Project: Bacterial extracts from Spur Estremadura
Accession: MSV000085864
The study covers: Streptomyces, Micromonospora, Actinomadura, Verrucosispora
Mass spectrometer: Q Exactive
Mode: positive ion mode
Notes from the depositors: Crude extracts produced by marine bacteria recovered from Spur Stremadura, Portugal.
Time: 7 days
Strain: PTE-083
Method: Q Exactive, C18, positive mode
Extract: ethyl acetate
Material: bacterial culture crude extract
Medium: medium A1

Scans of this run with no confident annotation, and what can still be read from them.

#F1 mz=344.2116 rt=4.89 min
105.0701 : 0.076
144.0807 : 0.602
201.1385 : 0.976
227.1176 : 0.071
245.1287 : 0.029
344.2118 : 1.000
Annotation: Tentatively Cc1c(C)[n+](CCc2c[nH]c3ccccc23)cn1CCc1ccccc1 (C23H26N3, [M]+). Likely class: Indoles and derivatives. Estimated probability 0.55.
Candidates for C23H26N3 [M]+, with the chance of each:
  0.55 Cc1c(C)[n+](CCc2c[nH]c3ccccc23)cn1CCc1ccccc1
  0.45 something else

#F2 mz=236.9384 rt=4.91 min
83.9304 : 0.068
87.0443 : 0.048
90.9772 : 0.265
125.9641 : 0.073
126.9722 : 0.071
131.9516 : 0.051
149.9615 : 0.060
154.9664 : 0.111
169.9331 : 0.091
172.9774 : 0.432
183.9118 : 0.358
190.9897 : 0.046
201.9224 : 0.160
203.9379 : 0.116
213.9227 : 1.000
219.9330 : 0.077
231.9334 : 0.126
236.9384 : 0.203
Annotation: Likely inorganic or metal-containing ion. Estimated probability 0.80.

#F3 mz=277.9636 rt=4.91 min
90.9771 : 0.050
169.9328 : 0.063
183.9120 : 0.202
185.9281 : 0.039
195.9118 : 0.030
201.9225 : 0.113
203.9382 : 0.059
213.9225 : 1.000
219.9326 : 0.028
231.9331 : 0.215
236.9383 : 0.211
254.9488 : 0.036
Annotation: Likely inorganic or metal-containing ion. Estimated probability 0.80.

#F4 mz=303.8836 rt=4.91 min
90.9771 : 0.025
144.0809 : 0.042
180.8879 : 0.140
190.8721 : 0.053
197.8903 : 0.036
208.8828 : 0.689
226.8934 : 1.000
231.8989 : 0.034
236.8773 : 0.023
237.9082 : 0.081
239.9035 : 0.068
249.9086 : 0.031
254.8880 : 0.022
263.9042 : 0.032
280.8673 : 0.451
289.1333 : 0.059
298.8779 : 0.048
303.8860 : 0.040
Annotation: Likely inorganic or metal-containing ion. Estimated probability 0.80.

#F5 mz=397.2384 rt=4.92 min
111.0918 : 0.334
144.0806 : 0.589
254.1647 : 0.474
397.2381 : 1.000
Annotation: Likely Cc1c(C)[n+](CCc2c[nH]c3ccccc23)c(C)n1CCc1c[nH]c2ccccc12 (C26H29N4, [M]+). Likely class: Indoles and derivatives. Estimated probability 0.77.
Candidates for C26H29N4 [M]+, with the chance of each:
  0.77 Cc1c(C)[n+](CCc2c[nH]c3ccccc23)c(C)n1CCc1c[nH]c2ccccc12
  0.23 something else

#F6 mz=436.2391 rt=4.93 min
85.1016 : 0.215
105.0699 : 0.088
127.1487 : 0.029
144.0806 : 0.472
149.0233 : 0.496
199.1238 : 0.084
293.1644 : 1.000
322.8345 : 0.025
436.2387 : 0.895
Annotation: Small ions: 144.0806 C10H10N+, 105.0699 C8H9+, 85.1016 C6H13+. No formula scored well. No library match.

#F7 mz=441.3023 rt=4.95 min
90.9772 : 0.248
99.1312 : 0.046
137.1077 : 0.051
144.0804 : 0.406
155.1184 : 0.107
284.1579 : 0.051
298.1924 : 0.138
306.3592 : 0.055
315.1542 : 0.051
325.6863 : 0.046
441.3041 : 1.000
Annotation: Small ions: 155.1184 C8H15N2O+, 144.0804 C10H10N+, 137.1077 C8H13N2+. No formula scored well. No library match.

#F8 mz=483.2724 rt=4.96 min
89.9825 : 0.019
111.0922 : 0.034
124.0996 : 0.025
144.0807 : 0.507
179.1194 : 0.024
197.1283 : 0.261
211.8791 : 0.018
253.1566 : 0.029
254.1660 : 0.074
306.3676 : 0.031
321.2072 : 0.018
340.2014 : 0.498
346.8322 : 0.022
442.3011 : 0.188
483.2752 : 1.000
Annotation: Small ions: 144.0807 C10H10N+, 111.0922 C6H11N2+. No formula scored well. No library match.

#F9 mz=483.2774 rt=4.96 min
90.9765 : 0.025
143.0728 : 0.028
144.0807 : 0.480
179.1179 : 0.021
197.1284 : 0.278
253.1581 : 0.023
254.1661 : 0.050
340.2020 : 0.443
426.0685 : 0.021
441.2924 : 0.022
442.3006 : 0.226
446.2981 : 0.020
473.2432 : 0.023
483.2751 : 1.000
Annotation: Small ions: 144.0807 C10H10N+. Ranked ion formulas (unconfirmed): C28H40N2O3P+ 0.09. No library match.

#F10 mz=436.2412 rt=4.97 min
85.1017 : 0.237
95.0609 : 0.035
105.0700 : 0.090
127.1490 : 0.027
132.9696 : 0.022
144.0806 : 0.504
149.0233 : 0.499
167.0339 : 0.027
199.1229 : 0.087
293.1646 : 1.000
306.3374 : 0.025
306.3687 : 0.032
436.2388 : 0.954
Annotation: Small ions: 144.0806 C10H10N+, 105.0700 C8H9+, 85.1017 C6H13+. Ranked ion formulas (unconfirmed): C20H35N3NaO6+ 0.15. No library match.

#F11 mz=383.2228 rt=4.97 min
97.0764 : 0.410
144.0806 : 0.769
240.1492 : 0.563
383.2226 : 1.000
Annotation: Best ion formula, uncertain: C25H27N4+. Estimated probability 0.81.
Candidates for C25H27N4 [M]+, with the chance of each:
  0.30 Cc1c(C)[n+](CCc2c[nH]c3ccccc23)cn1CCc1c[nH]c2ccccc12
  0.70 something else

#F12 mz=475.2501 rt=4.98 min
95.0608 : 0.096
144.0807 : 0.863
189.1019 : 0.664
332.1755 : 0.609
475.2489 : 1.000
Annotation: Small ions: 144.0807 C10H10N+, 95.0608 C5H7N2+. Ranked ion formulas (unconfirmed): C31H31N4O+ 0.08. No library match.

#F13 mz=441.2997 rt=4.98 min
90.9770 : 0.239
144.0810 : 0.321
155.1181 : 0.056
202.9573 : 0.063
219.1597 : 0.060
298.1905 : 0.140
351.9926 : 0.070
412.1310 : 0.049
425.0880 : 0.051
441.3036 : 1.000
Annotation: Small ions: 155.1181 C8H15N2O+, 144.0810 C10H10N+. No formula scored well. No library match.

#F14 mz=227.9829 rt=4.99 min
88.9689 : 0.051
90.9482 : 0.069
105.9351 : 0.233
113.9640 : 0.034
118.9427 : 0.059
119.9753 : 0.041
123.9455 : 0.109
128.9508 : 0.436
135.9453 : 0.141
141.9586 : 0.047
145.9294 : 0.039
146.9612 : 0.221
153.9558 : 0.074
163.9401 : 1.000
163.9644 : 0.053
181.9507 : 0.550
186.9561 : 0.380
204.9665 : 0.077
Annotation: Likely inorganic or metal-containing ion. Estimated probability 0.80.

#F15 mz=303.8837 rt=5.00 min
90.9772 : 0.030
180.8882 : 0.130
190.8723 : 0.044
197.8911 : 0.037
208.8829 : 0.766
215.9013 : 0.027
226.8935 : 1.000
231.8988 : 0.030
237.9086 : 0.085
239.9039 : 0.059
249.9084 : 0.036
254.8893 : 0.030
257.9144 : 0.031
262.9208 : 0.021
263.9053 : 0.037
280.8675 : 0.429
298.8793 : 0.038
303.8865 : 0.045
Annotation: Likely inorganic or metal-containing ion. Estimated probability 0.80.

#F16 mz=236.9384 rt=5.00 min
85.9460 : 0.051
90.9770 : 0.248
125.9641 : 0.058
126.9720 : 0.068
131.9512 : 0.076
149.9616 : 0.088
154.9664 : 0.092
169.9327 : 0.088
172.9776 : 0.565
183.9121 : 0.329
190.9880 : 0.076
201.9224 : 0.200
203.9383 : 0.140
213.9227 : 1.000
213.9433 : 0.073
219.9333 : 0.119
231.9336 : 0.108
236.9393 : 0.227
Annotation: Likely inorganic or metal-containing ion. Estimated probability 0.80.

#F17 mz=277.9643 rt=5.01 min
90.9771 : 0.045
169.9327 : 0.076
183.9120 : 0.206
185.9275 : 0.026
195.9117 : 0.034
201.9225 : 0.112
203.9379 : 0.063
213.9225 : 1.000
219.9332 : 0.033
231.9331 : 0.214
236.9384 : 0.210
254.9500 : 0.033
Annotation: Likely inorganic or metal-containing ion. Estimated probability 0.80.

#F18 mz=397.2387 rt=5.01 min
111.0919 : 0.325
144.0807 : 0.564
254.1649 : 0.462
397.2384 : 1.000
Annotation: Likely Cc1c(C)[n+](CCc2c[nH]c3ccccc23)c(C)n1CCc1c[nH]c2ccccc12 (C26H29N4, [M]+). Likely class: Indoles and derivatives. Estimated probability 0.77.
Candidates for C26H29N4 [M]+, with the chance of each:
  0.77 Cc1c(C)[n+](CCc2c[nH]c3ccccc23)c(C)n1CCc1c[nH]c2ccccc12
  0.23 something else

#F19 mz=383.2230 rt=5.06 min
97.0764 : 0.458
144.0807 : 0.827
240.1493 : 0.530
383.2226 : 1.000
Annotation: Best ion formula, uncertain: C25H27N4+. Estimated probability 0.81.
Candidates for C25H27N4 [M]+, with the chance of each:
  0.30 Cc1c(C)[n+](CCc2c[nH]c3ccccc23)cn1CCc1c[nH]c2ccccc12
  0.70 something else

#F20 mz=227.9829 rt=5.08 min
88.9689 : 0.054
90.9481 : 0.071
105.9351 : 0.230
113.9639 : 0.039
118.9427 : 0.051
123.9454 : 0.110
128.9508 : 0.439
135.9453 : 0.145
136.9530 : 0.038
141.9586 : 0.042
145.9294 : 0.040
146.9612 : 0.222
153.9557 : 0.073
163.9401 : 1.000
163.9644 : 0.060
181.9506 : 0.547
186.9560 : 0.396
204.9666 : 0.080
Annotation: Likely inorganic or metal-containing ion. Estimated probability 0.80.

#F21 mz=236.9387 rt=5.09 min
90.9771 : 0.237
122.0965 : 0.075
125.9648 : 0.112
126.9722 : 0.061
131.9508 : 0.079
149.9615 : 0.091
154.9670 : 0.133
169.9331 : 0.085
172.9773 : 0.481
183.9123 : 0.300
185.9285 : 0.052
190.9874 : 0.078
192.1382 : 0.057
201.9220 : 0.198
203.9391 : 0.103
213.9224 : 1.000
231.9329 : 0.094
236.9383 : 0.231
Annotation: Likely inorganic or metal-containing ion. Estimated probability 0.80.

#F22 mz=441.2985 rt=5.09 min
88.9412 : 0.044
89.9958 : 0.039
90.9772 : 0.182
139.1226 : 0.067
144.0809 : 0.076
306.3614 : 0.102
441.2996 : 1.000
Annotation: Best ion formula, uncertain: C26H42NaO4+. This scan alone may not settle the call.

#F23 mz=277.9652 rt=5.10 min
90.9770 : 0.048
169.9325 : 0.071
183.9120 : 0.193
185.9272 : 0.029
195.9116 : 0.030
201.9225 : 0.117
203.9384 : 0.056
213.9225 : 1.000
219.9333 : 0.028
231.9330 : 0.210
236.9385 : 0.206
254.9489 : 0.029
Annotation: Likely inorganic or metal-containing ion. Estimated probability 0.80.

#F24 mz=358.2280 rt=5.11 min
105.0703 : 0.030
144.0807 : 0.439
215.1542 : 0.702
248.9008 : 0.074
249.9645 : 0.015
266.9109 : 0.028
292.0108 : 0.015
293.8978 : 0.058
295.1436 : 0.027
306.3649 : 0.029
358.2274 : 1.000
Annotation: Small ions: 144.0807 C10H10N+. Ranked ion formulas (unconfirmed): C24H28N3+ 0.83. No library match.

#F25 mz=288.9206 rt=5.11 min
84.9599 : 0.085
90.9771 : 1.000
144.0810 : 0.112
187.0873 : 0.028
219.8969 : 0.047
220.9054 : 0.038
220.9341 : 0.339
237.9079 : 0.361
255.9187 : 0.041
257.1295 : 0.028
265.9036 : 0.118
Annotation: Likely inorganic or metal-containing ion. Estimated probability 0.80.
